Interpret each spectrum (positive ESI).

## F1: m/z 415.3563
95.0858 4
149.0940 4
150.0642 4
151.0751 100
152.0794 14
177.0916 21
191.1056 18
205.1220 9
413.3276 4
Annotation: Tentative composition C28H47O2+. Class: Prenol lipids. Retention time: 619 s.
Chance of each structure for C28H46O2 [M+H]+: CC(C)=CCCC(C)CCCC(C)CCCC1(C)CCc2cc(O)c(C)c(C)c2O1: 28% | CC(C)=CCCC(C)CCCC(C)CCCC1(C)CCc2c(C)c(O)cc(C)c2O1: 13% | other: 59%
Fragment ions: m/z 205.1220 C13H17O2+ | m/z 191.1056 C12H15O2+ | m/z 151.0751 C9H11O2+ | m/z 95.0858 C7H11+

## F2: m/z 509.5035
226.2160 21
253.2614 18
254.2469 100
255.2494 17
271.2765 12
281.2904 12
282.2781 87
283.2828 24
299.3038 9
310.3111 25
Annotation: Tentatively N-[2-(tetradecanoylamino)ethyl]hexadecanamide, CCCCCCCCCCCCCCCC(=O)NCCNC(=O)CCCCCCCCCCCCC or a related isomer (C32H64N2O2, [M+H]+). Class: Fatty Acyls. Retention time: 671 s.
Chance of each structure for C32H64N2O2 [M+H]+: N-[2-(tetradecanoylamino)ethyl]hexadecanamide, CCCCCCCCCCCCCCCC(=O)NCCNC(=O)CCCCCCCCCCCCC: 50% | other: 50%
Fragment ions: m/z 310.3111 C20H40NO+ (loss of C12H25NO) | m/z 299.3038 C18H39N2O+ | m/z 282.2781 C18H36NO+ | m/z 254.2469 C16H32NO+ | m/z 226.2160 C14H28NO+

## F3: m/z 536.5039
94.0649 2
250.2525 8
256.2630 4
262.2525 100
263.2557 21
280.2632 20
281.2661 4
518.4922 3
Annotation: A weak lead: Cer 34:2;O2, C34H65NO3, [M+H]+. Retention time: 661 s.
Fragment ions: m/z 280.2632 C18H34NO+ | m/z 262.2525 C18H32N+ | m/z 250.2525 C17H32N+

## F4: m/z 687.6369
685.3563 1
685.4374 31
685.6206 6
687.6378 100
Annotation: The ion is C42H84N2NaO3+. This ion alone may not settle the call. Retention time: 680 s.

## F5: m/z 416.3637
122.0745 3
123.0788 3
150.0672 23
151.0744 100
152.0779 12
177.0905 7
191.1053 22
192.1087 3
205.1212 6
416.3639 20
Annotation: Ranked ion formulas (unconfirmed): C26H46N3O+ 0.26. Retention time: 651 s.

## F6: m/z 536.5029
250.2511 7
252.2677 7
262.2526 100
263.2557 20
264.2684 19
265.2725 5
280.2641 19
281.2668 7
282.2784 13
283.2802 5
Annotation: A weak lead: Cer 34:2;O2, C34H65NO3, [M+H]+. Retention time: 658 s.
Fragment ions: m/z 282.2784 C18H36NO+ | m/z 280.2641 C18H34NO+ | m/z 264.2684 C18H34N+ | m/z 262.2526 C18H32N+ | m/z 252.2677 C17H34N+ | m/z 250.2511 C17H32N+

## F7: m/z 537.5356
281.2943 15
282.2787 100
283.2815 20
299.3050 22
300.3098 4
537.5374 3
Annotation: Tentatively N-[2-(hexadecanoylamino)ethyl]hexadecanamide, CCCCCCCCCCCCCCCC(=O)NCCNC(=O)CCCCCCCCCCCCCCC or a related isomer (C34H68N2O2, [M+H]+). Class: Fatty Acyls. Retention time: 720 s.
Chance of each structure for C34H68N2O2 [M+H]+: N-[2-(hexadecanoylamino)ethyl]hexadecanamide, CCCCCCCCCCCCCCCC(=O)NCCNC(=O)CCCCCCCCCCCCCCC: 68% | other: 32%
Fragment ions: m/z 537.5374 precursor | m/z 299.3050 C18H39N2O+ | m/z 282.2787 C18H36NO+ | m/z 281.2943 C18H37N2+

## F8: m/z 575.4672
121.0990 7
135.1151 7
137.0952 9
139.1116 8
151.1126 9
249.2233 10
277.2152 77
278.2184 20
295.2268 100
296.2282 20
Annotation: Tentative composition C36H63O5+. A better scan would help confirm this. Retention time: 633 s.
Fragment ions: m/z 295.2268 C18H31O3+ | m/z 277.2152 C18H29O2+ | m/z 139.1116 C9H15O+ | m/z 137.0952 C9H13O+

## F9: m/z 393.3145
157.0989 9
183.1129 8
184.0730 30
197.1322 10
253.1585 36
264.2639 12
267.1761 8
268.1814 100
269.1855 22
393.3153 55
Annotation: Tentative composition C28H41O+. Possibly formed in the source. Retention time: 625 s.
Fragment ions: m/z 393.3153 precursor | m/z 268.1814 C19H24O+• | m/z 253.1585 C18H21O+ (loss of C10H20) | m/z 197.1322 C15H17+ (loss of C13H24O)

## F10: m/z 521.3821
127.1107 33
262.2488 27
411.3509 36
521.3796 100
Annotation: Tentative composition C29H54NaO6+. A better scan would help confirm this. Retention time: 650 s.

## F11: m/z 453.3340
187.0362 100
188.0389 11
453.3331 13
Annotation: Tentative composition C28H46NaO3+. Retention time: 638 s.
Chance of each structure for C28H46O3 [M+Na]+: Cc1c(O)cc2c(c1C=O)OC(C)(CCCC(C)CCCC(C)CCCC(C)C)CC2: 11% | Cc1cc(O)c(C=O)c2c1OC(C)(CCCC(C)CCCC(C)CCCC(C)C)CC2: 10% | CC(=O)c1c(O)ccc2c1OC(C)(CCCC(C)CCCC(C)CCCC(C)C)CC2: 6% | CC(=O)c1cc2c(cc1O)OC(C)(CCCC(C)CCCC(C)CCCC(C)C)CC2: 4% | other: 69%
Fragment ions: m/z 453.3331 precursor | m/z 187.0362 C9H8NaO3+

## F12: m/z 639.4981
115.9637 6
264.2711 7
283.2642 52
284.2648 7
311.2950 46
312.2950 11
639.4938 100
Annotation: Tentative composition C41H67O5+. A better scan would help confirm this. Retention time: 692 s.

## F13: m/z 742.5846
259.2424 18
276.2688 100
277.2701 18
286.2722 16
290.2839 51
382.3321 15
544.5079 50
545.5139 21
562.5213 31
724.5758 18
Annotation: Ion C42H80NO9+, likely [M+H]+ of C42H79NO9; structure open. Retention time: 625 s.
Fragment ions: m/z 544.5079 C36H66NO2+ (loss of C6H14O7) | m/z 382.3321 C23H44NO3+ | m/z 290.2839 C20H36N+ | m/z 286.2722 C17H36NO2+ | m/z 276.2688 C19H34N+ | m/z 259.2424 C19H31+

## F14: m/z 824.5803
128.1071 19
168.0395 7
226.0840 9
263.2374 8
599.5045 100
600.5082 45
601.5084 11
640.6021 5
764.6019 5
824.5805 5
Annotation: Small ions: 168.0395 C6H6N3O3+, 128.1071 C7H14NO+. Retention time: 671 s.

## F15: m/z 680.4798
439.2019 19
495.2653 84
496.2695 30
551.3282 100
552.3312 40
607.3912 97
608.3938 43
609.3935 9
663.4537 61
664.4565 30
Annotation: Likely Tris(2,4-di-tert-butylphenyl)phosphate, CC(C)(C)c1ccc(OP(=O)(Oc2ccc(C(C)(C)C)cc2C(C)(C)C)Oc2ccc(C(C)(C)C)cc2C(C)(C)C)c(C(C)(C)C)c1 (C42H63O4P, [M+NH4]+). Class: Organic phosphoric acids and derivatives. Retention time: 707 s.
Chance of each structure for C42H63O4P [M+NH4]+: Tris(2,4-di-tert-butylphenyl)phosphate, CC(C)(C)c1ccc(OP(=O)(Oc2ccc(C(C)(C)C)cc2C(C)(C)C)Oc2ccc(C(C)(C)C)cc2C(C)(C)C)c(C(C)(C)C)c1: 80% | other: 20%
Fragment ions: m/z 663.4537 C42H64O4P+ (loss of NH3) | m/z 607.3912 C38H56O4P+ (loss of C4H11N) | m/z 551.3282 C34H48O4P+ (loss of C8H19N) | m/z 495.2653 C30H40O4P+ (loss of C12H27N) | m/z 439.2019 C26H32O4P+

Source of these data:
Source given for the study: food metagenome
Mass spectrometer: maXis
Extract: ethanol
Material: food and beverage
Method: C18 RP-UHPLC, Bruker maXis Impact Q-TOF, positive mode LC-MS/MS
Study: Global Foodomics dataset 3500
Keywords: food
MassIVE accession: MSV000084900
